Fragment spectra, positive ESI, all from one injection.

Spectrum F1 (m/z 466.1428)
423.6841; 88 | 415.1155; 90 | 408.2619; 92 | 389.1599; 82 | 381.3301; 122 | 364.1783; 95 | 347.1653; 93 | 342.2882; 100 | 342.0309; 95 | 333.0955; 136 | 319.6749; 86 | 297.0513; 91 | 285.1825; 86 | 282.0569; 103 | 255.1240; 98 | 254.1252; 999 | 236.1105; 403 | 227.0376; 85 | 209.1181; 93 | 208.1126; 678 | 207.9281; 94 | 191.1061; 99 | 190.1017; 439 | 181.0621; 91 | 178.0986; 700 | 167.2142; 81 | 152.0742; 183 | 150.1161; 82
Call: Candidate ion formulas, none certain: C24H24N3O5S+, score 0.10. It comes off at 15.3 min.

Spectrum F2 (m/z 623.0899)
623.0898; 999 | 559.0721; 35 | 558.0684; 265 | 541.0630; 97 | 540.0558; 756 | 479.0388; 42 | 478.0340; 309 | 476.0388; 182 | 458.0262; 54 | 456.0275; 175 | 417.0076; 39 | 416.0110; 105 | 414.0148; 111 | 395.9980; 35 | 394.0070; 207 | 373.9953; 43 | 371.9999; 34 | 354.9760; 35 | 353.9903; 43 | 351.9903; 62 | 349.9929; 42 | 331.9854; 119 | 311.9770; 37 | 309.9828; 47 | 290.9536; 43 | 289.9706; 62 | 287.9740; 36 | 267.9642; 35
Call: Candidate ion formulas, none certain: C18H29N2O18P2+, score 0.08. It comes off at 11.6 min.

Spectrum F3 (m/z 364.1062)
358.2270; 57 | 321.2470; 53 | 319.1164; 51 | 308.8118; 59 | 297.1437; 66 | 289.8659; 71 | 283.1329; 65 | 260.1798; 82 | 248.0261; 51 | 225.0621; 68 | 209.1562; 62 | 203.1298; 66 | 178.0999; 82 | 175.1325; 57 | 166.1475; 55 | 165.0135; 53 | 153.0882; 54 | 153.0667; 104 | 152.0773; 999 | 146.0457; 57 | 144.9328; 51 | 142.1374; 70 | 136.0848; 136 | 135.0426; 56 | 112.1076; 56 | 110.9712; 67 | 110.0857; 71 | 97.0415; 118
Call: Fragments with one fitting formula: 97.0415 C4H5N2O+. Candidate ion formulas, none certain: C17H19ClN3O4+, score 0.15. It comes off at 16.0 min.

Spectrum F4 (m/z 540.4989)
463.3235; 68 | 462.3312; 110 | 435.1403; 59 | 349.2202; 77 | 327.2522; 162 "C19H35O4+" | 311.2933; 72 "C20H39O2+" | 299.9919; 71 | 299.3466; 108 | 283.3270; 305 | 283.1387; 69 | 282.3183; 999 "C19H40N+" | 281.3311; 203 | 269.1713; 84 | 268.0736; 63 | 266.1483; 68 | 237.1490; 74 "C14H21O3+" | 199.1147; 58 | 197.1621; 58 | 192.1308; 82 | 181.0761; 67 | 180.0111; 66 | 178.1131; 63 | 177.1434; 62 | 165.0784; 110 | 153.0744; 99 | 133.1034; 180 | 124.0952; 63 | 119.0996; 84
Call: Best ion formula, uncertain: C33H66NO4+. It comes off at 12.3 min.

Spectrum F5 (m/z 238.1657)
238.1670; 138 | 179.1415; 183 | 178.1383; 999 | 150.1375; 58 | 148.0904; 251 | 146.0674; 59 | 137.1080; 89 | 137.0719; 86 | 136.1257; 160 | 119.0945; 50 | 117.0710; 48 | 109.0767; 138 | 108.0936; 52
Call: Fragments with one fitting formula: 137.1080 C8H13N2+, 109.0767 C6H9N2+. It comes off at 10.5 min.

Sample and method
Study organism: Colostethus panamansis
Acquired on: maXis
This injection: medium: R2A broth; setting: dorsal skin; extract: ethyl acetate
Project: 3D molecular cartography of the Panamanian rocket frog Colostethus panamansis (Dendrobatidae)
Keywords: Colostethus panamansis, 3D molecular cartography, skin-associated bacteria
